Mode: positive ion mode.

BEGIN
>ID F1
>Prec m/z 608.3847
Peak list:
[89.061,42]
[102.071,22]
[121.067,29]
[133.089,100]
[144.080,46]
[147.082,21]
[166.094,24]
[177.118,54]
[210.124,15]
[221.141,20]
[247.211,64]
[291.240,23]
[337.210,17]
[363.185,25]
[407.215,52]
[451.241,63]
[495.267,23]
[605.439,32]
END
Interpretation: Tentative composition C26H58NO14+. A better scan would help confirm this. Eluted at 6.9 min.

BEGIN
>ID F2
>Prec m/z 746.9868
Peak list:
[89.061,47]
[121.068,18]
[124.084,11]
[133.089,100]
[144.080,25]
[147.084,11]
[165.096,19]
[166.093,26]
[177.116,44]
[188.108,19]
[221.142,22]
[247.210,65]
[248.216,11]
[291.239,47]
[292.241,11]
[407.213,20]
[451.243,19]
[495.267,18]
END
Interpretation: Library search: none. Formula: undetermined. By mass alone: 89.061 C4H9O2+. Eluted at 6.9 min.

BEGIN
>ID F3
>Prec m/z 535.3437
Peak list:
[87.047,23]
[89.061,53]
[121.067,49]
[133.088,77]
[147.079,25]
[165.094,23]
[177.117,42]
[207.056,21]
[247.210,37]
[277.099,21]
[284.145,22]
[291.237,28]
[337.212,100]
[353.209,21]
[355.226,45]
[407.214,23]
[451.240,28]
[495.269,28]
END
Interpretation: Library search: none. Formula: undetermined. By mass alone: 89.061 C4H9O2+. Eluted at 7.0 min.

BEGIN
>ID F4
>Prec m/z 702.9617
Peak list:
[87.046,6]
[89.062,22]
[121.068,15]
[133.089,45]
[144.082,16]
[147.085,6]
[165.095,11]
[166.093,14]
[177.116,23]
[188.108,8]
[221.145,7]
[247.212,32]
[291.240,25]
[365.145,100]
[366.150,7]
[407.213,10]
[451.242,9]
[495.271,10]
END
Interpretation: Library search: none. Formula: undetermined. By mass alone: 89.062 C4H9O2+, 87.046 C4H7O2+. Eluted at 7.0 min.

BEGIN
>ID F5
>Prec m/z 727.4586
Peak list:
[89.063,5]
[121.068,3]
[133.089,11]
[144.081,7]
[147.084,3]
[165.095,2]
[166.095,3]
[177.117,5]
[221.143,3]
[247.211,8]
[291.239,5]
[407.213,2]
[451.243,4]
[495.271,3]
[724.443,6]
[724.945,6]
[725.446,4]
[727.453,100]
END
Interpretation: Tentative composition C37H68NaO12+. This ion alone may not settle the call. Eluted at 7.0 min.

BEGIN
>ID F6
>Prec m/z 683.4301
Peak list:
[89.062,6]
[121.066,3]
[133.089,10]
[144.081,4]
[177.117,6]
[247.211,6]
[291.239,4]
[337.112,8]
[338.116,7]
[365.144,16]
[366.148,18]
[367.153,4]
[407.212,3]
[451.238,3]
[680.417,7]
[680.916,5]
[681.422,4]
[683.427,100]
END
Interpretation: Tentative composition C35H64NaO11+. A better scan would help confirm this. Eluted at 7.0 min.

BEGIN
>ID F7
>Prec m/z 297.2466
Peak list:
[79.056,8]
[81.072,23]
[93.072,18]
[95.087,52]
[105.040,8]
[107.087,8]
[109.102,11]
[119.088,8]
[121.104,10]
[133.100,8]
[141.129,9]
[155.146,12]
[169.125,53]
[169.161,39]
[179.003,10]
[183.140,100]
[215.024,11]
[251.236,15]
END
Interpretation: Tentative composition C18H33O3+. Estimated probability 0.90. Eluted at 7.1 min.
Peak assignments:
  79.056 C6H7+
  81.072 C6H9+
  93.072 C7H9+
  95.087 C7H11+
  107.087 C8H11+ (C10H22O3 lost)
  109.102 C8H13+ (C10H20O3 lost)
  133.100 C10H13+ (C8H20O3 lost)
  141.129 C9H17O+ (C9H16O2 lost)
  169.161 C11H21O+ (C7H12O2 lost)
  183.140 C11H19O2+ (C7H14O lost)
  251.236 C17H31O+ (CH2O2 lost)

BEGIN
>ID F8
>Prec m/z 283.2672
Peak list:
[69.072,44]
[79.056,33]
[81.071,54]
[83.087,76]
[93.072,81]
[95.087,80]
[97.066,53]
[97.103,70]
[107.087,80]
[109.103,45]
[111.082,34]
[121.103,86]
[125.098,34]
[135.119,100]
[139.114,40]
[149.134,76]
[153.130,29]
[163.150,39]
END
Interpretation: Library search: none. Formula: undetermined. By mass alone: 139.114 C9H15O+, 109.103 C8H13+, 97.103 C7H13+, 95.087 C7H11+, 83.087 C6H11+, 81.071 C6H9+, 79.056 C6H7+. Eluted at 7.2 min.

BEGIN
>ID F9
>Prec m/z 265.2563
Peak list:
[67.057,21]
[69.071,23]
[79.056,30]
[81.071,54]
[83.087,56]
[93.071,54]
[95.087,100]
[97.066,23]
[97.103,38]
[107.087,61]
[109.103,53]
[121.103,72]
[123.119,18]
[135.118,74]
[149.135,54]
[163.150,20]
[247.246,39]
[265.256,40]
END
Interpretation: Tentative composition C18H33O+. This ion alone may not settle the call. Estimated probability 0.55. Eluted at 7.2 min.
Peak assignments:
  69.071 C5H9+ (C13H24O lost)
  81.071 C6H9+ (C12H24O lost)
  83.087 C6H11+ (C12H22O lost)
  93.071 C7H9+ (C11H24O lost)
  95.087 C7H11+ (C11H22O lost)
  97.066 C6H9O+ (C12H24 lost)
  97.103 C7H13+ (C11H20O lost)
  107.087 C8H11+ (C10H22O lost)
  109.103 C8H13+ (C10H20O lost)
  121.103 C9H13+ (C9H20O lost)
  123.119 C9H15+ (C9H18O lost)
  135.118 C10H15+ (C8H18O lost)
  163.150 C12H19+ (C6H14O lost)

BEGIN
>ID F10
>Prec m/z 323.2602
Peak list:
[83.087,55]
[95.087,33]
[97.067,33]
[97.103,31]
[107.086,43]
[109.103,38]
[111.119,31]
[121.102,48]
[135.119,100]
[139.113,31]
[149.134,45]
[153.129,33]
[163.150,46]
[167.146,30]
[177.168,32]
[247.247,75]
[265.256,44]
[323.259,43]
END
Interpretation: Tentative composition C18H36NaO3+. A better scan would help confirm this. Estimated probability 0.66. Eluted at 7.2 min.
Peak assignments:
  83.087 C6H11+
  95.087 C7H11+
  97.067 C6H9O+
  97.103 C7H13+
  107.086 C8H11+
  109.103 C8H13+
  111.119 C8H15+
  121.102 C9H13+
  135.119 C10H15+ (C8H21NaO3 lost)
  139.113 C9H15O+ (C9H21NaO2 lost)
  149.134 C11H17+ (C7H19NaO3 lost)
  153.129 C10H17O+ (C8H19NaO2 lost)
  163.150 C12H19+ (C6H17NaO3 lost)
  265.256 C18H33O+ (H3NaO2 lost)
  323.259 C18H36NaO3+ (precursor)
Ranked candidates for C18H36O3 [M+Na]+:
  18-hydroxyoctadecanoic acid, O=C(O)CCCCCCCCCCCCCCCCCO (15%)
  10(S)-Hydroxyoctadecanoic acid, CCCCCCCCC(O)CCCCCCCCC(=O)O (7%)
  9-hydroxy-octadecanoate, CCCCCCCCCC(O)CCCCCCCC(=O)O (3%)
  other (75%)

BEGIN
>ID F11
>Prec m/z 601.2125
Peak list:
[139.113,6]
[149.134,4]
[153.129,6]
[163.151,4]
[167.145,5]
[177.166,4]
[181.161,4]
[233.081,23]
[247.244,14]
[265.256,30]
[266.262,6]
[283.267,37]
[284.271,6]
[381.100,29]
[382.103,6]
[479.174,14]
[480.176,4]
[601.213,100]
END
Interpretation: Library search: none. Formula: undetermined. By mass alone: 149.134 C11H17+. Eluted at 7.3 min.

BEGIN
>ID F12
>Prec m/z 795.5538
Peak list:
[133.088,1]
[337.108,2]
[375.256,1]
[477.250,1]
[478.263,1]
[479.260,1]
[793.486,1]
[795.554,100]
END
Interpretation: Tentative composition C39H80NaO14+. This ion alone may not settle the call. Eluted at 7.3 min.

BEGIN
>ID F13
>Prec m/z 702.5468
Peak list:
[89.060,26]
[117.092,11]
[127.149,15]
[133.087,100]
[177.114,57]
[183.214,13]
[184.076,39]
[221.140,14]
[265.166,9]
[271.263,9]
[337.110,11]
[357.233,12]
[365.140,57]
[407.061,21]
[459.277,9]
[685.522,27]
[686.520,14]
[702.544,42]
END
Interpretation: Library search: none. Formula: undetermined. Mass differences fit NH3 to 685.522. By mass alone: 127.149 C9H19+, 89.060 C4H9O2+. Eluted at 7.3 min.

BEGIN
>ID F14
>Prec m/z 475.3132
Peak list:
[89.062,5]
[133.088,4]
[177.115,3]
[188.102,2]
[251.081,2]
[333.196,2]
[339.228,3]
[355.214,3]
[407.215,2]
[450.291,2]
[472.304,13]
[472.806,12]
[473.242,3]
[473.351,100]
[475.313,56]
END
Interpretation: Tentative composition C27H43N2O5+. This spectrum alone may not be enough to confirm it. Much of the strong signal is not assigned to this ion. Eluted at 7.4 min.

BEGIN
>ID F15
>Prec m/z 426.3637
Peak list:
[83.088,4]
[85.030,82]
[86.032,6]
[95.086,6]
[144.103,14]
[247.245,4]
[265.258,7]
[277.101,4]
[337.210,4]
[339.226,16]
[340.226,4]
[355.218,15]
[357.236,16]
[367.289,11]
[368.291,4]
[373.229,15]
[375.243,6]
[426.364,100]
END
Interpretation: Composition C25H48NO4+; not identified further. A better scan would help confirm this. Estimated probability 0.97. Eluted at 7.4 min.
Peak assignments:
  85.030 C4H5O2+
  95.086 C7H11+
  144.103 C7H14NO2+
  367.289 C22H39O4+ (C3H9N lost)

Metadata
Sample origin: Homo sapiens
Instrument: maXis
Preparation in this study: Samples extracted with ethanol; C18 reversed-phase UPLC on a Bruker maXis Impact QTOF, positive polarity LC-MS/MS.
Sample: clinical group: healthy late preterm infant; material: feces; method: C18 RP-UPLC maXis Impact positive mode
Keywords: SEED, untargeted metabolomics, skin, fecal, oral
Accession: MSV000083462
